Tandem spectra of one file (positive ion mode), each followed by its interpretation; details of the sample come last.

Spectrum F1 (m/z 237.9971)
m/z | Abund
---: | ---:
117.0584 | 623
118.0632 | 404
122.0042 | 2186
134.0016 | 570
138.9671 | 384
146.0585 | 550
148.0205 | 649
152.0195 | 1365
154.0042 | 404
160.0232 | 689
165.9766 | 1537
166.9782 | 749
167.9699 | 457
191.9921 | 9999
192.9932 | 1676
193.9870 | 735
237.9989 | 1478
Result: Best ion formula, uncertain: C10H8NO2S2+. Elutes at 1.2 min.
Peaks: 237.9989 C10H8NO2S2+ precursor | 191.9921 C9H6NS2+ (CH2O2 lost) | 165.9766 C7H4NS2+ (C3H4O2 lost) | 148.0205 C8H6NS+ (C2H2O2S lost) | 146.0585 C9H8NO+ (COS2 lost) | 122.0042 C6H4NS+ (C4H4O2S lost) | 118.0632 C8H8N+ (C2O2S2 lost)

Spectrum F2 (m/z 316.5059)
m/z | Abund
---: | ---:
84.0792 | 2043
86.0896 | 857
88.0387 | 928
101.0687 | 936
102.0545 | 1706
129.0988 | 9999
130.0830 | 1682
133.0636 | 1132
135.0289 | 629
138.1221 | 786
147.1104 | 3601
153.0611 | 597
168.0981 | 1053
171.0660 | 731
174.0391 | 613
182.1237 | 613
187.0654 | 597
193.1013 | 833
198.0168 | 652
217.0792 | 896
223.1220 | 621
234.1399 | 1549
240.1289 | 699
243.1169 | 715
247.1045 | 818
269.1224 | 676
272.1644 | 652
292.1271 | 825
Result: Low-mass fragments fit 102.0545 C4H8NO2+, 101.0687 C4H9N2O+, 88.0387 C3H6NO2+, 84.0792 C5H10N+. Possible markers: 84.0792 (lysine or pipecolate immonium). Formula: undetermined. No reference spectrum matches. Elutes at 2.7 min.

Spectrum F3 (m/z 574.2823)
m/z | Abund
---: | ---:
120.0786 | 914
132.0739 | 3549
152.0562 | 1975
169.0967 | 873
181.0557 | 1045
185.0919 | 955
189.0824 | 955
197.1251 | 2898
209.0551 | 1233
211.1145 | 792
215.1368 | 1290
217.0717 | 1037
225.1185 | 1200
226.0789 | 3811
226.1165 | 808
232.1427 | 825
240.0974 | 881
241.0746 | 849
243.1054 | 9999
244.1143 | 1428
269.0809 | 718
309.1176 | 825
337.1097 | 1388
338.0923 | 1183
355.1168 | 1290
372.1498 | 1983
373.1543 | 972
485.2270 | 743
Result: Formula: undetermined. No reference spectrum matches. Elutes at 2.7 min.

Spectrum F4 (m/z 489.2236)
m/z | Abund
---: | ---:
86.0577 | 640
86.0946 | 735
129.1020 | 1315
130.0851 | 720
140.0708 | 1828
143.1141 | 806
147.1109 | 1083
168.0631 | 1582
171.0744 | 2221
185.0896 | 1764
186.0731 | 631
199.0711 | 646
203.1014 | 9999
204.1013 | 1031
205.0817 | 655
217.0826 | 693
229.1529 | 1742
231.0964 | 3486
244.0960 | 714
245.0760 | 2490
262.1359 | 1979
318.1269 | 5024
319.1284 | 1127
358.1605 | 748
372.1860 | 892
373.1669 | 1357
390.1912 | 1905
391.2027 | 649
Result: Low-mass fragments fit 86.0946 C5H12N+, 86.0577 C4H8NO+. Formula: undetermined. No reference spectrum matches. Elutes at 2.8 min.

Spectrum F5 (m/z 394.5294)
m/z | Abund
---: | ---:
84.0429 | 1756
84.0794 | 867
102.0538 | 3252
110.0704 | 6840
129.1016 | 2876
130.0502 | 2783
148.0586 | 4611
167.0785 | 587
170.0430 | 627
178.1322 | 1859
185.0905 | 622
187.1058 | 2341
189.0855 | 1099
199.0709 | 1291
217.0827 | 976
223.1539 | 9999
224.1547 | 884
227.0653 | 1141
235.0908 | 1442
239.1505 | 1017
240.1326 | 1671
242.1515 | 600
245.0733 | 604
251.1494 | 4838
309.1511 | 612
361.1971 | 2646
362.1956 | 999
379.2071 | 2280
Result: Low-mass fragments fit 102.0538 C4H8NO2+, 84.0794 C5H10N+. Formula: undetermined. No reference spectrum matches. Elutes at 2.8 min.

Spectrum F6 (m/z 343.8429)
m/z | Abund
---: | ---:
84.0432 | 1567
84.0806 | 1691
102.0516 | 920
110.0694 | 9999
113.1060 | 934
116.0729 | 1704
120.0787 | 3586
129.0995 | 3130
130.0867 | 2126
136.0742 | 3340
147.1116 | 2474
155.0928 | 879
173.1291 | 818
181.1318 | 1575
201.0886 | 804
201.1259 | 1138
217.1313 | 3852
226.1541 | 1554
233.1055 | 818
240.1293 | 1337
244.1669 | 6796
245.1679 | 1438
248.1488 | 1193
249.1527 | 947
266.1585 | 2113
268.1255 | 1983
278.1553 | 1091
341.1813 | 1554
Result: Low-mass fragments fit 130.0867 C6H12NO2+, 113.1060 C6H13N2+, 84.0806 C5H10N+. Possible markers: 84.0806 (lysine or pipecolate immonium). Formula: undetermined. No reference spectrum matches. Elutes at 2.8 min.

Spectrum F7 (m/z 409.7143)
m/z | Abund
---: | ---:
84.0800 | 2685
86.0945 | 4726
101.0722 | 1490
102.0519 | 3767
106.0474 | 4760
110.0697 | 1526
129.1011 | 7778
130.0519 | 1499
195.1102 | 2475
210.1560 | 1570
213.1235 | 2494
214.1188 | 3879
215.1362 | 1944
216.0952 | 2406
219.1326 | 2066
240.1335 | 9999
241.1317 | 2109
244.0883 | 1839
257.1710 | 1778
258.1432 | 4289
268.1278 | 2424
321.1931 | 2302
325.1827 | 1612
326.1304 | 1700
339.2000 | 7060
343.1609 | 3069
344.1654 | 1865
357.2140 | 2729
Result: Low-mass fragments fit 106.0474 C3H8NO3+, 86.0945 C5H12N+, 84.0800 C5H10N+. Possible markers: 86.0945 (leucine or isoleucine immonium), 84.0800 (lysine or pipecolate immonium). Formula: undetermined. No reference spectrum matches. Elutes at 2.8 min.

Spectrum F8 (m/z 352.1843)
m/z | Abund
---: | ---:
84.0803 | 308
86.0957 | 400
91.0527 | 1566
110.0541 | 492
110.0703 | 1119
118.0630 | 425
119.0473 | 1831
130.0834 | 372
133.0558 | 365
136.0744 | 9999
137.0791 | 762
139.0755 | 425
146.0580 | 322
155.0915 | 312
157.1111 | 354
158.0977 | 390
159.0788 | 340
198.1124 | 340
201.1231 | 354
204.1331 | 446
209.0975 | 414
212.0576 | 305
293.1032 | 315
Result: [M+H]+ of C17H25N3O5; a weak lead is Tyr-Leu-Gly, CC(C)CC(NC(=O)C(N)Cc1ccc(O)cc1)C(=O)NCC(=O)O or something close to it. Elutes at 2.8 min.
Peaks: 204.1331 C8H18N3O3+ (C9H8O2 lost) | 139.0755 C8H11O2+ | 136.0744 C8H10NO+ | 119.0473 C8H7O+ | 118.0630 C8H8N+ | 110.0703 C5H8N3+ | 91.0527 C7H7+ | 86.0957 C5H12N+
Chance of each structure for C17H25N3O5 [M+H]+: Tyr-Leu-Gly, CC(C)CC(NC(=O)C(N)Cc1ccc(O)cc1)C(=O)NCC(=O)O, p=0.17 | Tyr-Ile-Gly, CCC(C)C(NC(=O)C(N)Cc1ccc(O)cc1)C(=O)NCC(=O)O, p=0.05 | something else, p=0.78

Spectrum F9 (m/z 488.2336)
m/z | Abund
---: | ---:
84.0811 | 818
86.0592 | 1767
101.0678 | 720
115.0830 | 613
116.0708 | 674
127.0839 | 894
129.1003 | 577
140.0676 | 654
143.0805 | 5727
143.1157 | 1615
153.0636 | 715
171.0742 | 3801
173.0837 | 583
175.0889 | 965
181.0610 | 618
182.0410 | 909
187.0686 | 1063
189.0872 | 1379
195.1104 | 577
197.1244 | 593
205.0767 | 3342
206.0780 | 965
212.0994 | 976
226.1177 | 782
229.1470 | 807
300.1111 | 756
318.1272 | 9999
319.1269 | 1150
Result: Best ion formula, uncertain: C20H34N5O9+. Elutes at 2.8 min.
Peaks: 300.1111 C7H18N5O8+ (C13H16O lost) | 226.1177 C10H16N3O3+ | 197.1244 C5H17N4O4+ | 195.1104 C10H15N2O2+ | 187.0686 C7H11N2O4+ | 181.0610 C8H9N2O3+ | 171.0742 C7H11N2O3+ | 153.0636 C7H9N2O2+ | 143.1157 C7H15N2O+ | 143.0805 C6H11N2O2+ | 129.1003 C6H13N2O+ | 116.0708 C5H10NO2+ | 86.0592 C4H8NO+ | 84.0811 C5H10N+
Chance of each structure for C20H33N5O9 [M+H]+: CC(C)CC(NC(=O)CN)C(=O)N1CC(O)CC1C(=O)NCC(=O)NC(CCC(=O)O)C(=O)O, p=0.25 | CCC(C)C(NC(=O)CN)C(=O)N1CC(O)CC1C(=O)NCC(=O)NC(CCC(=O)O)C(=O)O (in silico), p=0.03 | something else, p=0.72

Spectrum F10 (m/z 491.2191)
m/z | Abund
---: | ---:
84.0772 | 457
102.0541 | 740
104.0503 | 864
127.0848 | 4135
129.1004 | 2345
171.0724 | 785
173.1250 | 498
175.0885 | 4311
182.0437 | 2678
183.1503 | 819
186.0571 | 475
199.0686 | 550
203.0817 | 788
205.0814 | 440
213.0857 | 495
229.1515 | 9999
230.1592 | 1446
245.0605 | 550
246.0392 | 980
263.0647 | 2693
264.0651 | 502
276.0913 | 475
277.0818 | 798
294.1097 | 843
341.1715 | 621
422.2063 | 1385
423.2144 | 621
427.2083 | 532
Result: Ion C20H35N4O8S+, likely [M+H]+ of C20H34N4O8S; structure open. A better scan would help confirm this. Elutes at 2.8 min.
Peaks: 423.2144 C18H35N2O7S+ (C2N2O lost) | 245.0605 C14H13O2S+ | 229.1515 C11H21N2O3+ | 213.0857 C9H13N2O4+ | 205.0814 C7H13N2O5+ | 199.0686 C8H11N2O4+ | 186.0571 C8H12NO2S+ | 182.0437 C8H8NO4+ | 175.0885 C7H15N2OS+ | 173.1250 C8H17N2O2+ | 129.1004 C6H13N2O+ | 127.0848 C6H11N2O+ | 102.0541 C4H8NO2+

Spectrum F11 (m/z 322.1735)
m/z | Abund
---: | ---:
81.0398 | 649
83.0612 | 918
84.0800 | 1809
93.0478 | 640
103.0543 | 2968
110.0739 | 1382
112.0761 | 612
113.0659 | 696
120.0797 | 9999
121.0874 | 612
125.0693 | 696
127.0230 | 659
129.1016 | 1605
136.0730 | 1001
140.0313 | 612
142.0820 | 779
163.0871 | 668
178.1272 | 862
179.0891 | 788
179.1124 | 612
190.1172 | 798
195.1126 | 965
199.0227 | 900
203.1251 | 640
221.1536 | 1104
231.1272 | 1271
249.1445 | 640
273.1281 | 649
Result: Ion C16H24N3O4+, likely [M+H]+ of C16H23N3O4; structure open. A better scan would help confirm this. Elutes at 2.9 min.
Peaks: 249.1445 C15H21O3+ (CH3N3O lost) | 221.1536 C14H21O2+ (C2H3N3O2 lost) | 203.1251 C10H19O4+ (C6H5N3 lost) | 195.1126 C10H15N2O2+ (C6H9NO2 lost) | 190.1172 C7H16N3O3+ (C9H8O lost) | 140.0313 C6H6NO3+ (C10H18N2O lost) | 136.0730 C8H10NO+ (C8H14N2O3 lost) | 129.1016 C6H13N2O+ (C10H11NO3 lost) | 125.0693 C6H9N2O+ (C10H15NO3 lost) | 120.0797 C8H10N+ | 112.0761 C6H10NO+ | 103.0543 C8H7+ | 84.0800 C5H10N+ | 83.0612 C4H7N2+
Chance of each structure for C16H23N3O4 [M+H]+: Val-Phe-Gly, CC(C)C(N)C(=O)NC(Cc1ccccc1)C(=O)NCC(=O)O, p=0.13 | Phe-Val-Gly, CC(C)C(NC(=O)C(N)Cc1ccccc1)C(=O)NCC(=O)O, p=0.08 | Val-Gly-Phe, CC(C)C(N)C(=O)NCC(=O)NC(Cc1ccccc1)C(=O)O, p=0.06 | Phe-Gly-Val, CC(C)C(NC(=O)CNC(=O)C(N)Cc1ccccc1)C(=O)O, p=0.05 | something else, p=0.68

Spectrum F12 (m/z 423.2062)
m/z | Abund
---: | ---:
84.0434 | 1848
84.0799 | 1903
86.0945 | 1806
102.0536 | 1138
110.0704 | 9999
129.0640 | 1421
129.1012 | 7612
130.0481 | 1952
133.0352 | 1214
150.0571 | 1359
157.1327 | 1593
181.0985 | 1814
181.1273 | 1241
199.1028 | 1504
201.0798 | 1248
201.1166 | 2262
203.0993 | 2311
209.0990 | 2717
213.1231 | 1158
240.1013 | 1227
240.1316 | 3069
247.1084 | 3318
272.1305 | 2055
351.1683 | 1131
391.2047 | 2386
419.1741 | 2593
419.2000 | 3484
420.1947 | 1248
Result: Low-mass fragments fit 102.0536 C4H8NO2+, 86.0945 C5H12N+, 84.0799 C5H10N+. Possible markers: 86.0945 (leucine or isoleucine immonium), 84.0799 (lysine or pipecolate immonium). Formula: undetermined. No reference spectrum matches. Elutes at 2.9 min.

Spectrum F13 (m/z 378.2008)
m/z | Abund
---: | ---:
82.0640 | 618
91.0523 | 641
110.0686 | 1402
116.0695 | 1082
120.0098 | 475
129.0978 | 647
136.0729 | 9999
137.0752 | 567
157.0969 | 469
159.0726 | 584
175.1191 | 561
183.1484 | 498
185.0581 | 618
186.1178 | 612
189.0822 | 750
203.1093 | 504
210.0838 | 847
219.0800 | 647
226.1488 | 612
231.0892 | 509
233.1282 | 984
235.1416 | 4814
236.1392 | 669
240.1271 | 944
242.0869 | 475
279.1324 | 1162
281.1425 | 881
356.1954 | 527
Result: Ion C19H28N3O5+, likely [M+H]+ of C19H27N3O5; structure open. A better scan would help confirm this. Elutes at 2.9 min.
Peaks: 279.1324 C14H19N2O4+ (C5H9NO lost) | 235.1416 C13H19N2O2+ (C6H9NO3 lost) | 231.0892 C16H11N2+ (C3H17NO5 lost) | 219.0800 C16H11O+ (C3H17N3O4 lost) | 210.0838 C9H12N3O3+ (C10H16O2 lost) | 185.0581 C12H9O2+ (C7H19N3O3 lost) | 183.1484 C10H19N2O+ (C9H9NO4 lost) | 157.0969 C7H13N2O2+ | 136.0729 C8H10NO+ | 116.0695 C5H10NO2+ | 110.0686 C5H8N3+ | 91.0523 C7H7+ | 82.0640 C5H8N+
Chance of each structure for C19H27N3O5 [M+H]+: Val-Tyr-Pro, CC(C)C(N)C(=O)NC(Cc1ccc(O)cc1)C(=O)N1CCCC1C(=O)O, p=0.11 | Tyr-Val-Pro, CC(C)C(NC(=O)C(N)Cc1ccc(O)cc1)C(=O)N1CCCC1C(=O)O, p=0.09 | something else, p=0.80

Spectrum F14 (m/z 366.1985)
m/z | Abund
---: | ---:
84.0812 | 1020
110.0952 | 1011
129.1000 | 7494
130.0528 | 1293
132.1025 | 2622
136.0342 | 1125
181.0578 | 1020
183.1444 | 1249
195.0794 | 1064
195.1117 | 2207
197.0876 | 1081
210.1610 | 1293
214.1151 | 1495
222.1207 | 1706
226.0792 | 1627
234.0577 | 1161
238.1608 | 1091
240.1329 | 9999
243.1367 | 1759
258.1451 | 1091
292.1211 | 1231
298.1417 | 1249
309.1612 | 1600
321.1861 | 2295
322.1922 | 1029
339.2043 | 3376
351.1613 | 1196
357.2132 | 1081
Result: Low-mass fragments fit 132.1025 C6H14NO2+, 84.0812 C5H10N+. Formula: undetermined. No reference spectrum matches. Elutes at 2.9 min.

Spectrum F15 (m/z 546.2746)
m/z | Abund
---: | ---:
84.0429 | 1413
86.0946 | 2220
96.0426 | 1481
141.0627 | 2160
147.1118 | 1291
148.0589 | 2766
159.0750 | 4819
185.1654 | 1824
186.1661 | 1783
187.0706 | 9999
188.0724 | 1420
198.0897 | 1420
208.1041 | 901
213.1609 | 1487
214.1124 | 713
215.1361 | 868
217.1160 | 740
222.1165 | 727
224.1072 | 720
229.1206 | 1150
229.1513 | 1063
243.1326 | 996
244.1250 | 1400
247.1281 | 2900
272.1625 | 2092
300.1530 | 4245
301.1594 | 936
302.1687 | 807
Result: Ion C23H40N5O10+, likely [M+H]+ of C23H39N5O10; structure open. A better scan would help confirm this. Elutes at 2.9 min.
Peaks: 302.1687 C13H24N3O5+ | 300.1530 C13H22N3O5+ | 272.1625 C17H22NO2+ | 243.1326 C11H19N2O4+ | 229.1206 C15H17O2+ | 224.1072 C15H14NO+ | 222.1165 C6H16N5O4+ | 217.1160 C9H17N2O4+ | 215.1361 C10H19N2O3+ | 213.1609 C16H21+ | 198.0897 C13H12NO+ | 187.0706 C7H11N2O4+ | 185.1654 C10H21N2O+ | 159.0750 C6H11N2O3+ | 147.1118 C6H15N2O2+ | 96.0426 C5H6NO+ | 86.0946 C5H12N+ | 84.0429 C4H6NO+

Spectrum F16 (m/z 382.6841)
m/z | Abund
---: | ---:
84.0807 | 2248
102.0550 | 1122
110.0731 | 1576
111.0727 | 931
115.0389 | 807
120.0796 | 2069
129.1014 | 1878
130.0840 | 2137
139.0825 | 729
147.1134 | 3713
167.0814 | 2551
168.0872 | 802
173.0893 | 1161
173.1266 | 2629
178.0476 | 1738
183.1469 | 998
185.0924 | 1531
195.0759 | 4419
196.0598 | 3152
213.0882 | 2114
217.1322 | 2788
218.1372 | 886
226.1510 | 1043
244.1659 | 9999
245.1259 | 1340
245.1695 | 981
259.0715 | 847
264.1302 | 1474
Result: Low-mass fragments fit 102.0550 C4H8NO2+, 84.0807 C5H10N+. Possible markers: 84.0807 (lysine or pipecolate immonium). Formula: undetermined. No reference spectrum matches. Elutes at 3.0 min.

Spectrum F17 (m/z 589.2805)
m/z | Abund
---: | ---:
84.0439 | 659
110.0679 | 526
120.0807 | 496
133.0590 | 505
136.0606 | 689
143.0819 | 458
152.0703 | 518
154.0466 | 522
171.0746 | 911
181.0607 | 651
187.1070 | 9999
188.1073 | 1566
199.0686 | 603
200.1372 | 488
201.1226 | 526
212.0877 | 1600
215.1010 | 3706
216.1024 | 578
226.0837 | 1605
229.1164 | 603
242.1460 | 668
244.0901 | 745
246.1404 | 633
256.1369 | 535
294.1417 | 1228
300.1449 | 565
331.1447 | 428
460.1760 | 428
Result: Ion C24H41N6O11+, likely [M+H]+ of C24H40N6O11; structure open. A better scan would help confirm this. Elutes at 3.0 min.
Peaks: 294.1417 C14H20N3O4+ | 246.1404 C10H20N3O4+ | 244.0901 C9H14N3O5+ | 226.0837 C14H12NO2+ | 201.1226 C9H17N2O3+ | 200.1372 C9H18N3O2+ | 199.0686 C8H11N2O4+ | 188.1073 C12H14NO+ | 187.1070 C8H15N2O3+ | 181.0607 C8H9N2O3+ | 171.0746 C7H11N2O3+ | 152.0703 C8H10NO2+ | 143.0819 C6H11N2O2+ | 133.0590 C4H9N2O3+ | 120.0807 C8H10N+ | 84.0439 C4H6NO+
Chance of each structure for C24H40N6O11 [M+H]+: CC(C)CC(NC(=O)C(CC(N)=O)NC(=O)C(CCC(=O)O)NC(=O)C(NC(=O)C(N)CC(=O)O)C(C)C)C(=O)O (in silico), p=0.07 | CCC(C)C(NC(=O)C(CC(N)=O)NC(=O)C(CCC(=O)O)NC(=O)C(NC(=O)C(N)CC(=O)O)C(C)C)C(=O)O (in silico), p=0.04 | something else, p=0.89

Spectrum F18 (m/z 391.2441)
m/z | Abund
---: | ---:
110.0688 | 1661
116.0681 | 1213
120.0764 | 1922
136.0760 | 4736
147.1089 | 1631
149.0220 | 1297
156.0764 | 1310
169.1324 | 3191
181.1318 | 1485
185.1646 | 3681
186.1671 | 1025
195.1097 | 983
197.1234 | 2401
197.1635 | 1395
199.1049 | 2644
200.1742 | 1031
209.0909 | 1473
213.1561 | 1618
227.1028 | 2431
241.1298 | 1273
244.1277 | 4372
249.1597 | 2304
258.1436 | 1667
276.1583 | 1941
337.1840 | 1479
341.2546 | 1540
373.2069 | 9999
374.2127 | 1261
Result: Low-mass fragments fit 116.0681 C5H10NO2+. Formula: undetermined. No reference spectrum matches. Elutes at 3.1 min.

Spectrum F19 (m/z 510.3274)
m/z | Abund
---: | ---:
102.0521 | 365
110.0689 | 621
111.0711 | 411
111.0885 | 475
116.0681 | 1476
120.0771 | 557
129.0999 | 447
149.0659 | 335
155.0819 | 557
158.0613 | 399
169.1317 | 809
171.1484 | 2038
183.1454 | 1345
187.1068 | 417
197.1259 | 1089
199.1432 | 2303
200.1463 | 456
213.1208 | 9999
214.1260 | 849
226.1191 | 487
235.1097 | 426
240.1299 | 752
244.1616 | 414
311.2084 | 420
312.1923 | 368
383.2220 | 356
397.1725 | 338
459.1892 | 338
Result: Likely CC(C)C(N)C(=O)NC(C(=O)NC(C(=O)N1CCCC1C(=O)N1CCCC1C(=O)O)C(C)C)C(C)C or a close isomer (C25H43N5O6, [M+H]+). Elutes at 3.1 min.
Peaks: 311.2084 C15H27N4O3+ (C10H17NO3 lost) | 244.1616 C11H22N3O3+ | 235.1097 C17H15O+ | 213.1208 C10H17N2O3+ | 199.1432 C10H19N2O2+ | 197.1259 C10H17N2O2+ | 187.1068 C8H15N2O3+ | 171.1484 C9H19N2O+ | 169.1317 C9H17N2O+ | 155.0819 C7H11N2O2+ | 110.0689 C5H8N3+
Chance of each structure for C25H43N5O6 [M+H]+: CC(C)C(N)C(=O)NC(C(=O)NC(C(=O)N1CCCC1C(=O)N1CCCC1C(=O)O)C(C)C)C(C)C, p=0.73 | something else, p=0.27

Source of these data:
Sample origin: Mus musculus
Instrument: maXis
Preparation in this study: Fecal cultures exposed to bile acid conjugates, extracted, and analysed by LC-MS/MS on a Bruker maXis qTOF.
Treatment: Tyr-conjugated bile acid
Method: LC-MS maXis
Material: fecal culture
Dose: 25 uM
Dataset: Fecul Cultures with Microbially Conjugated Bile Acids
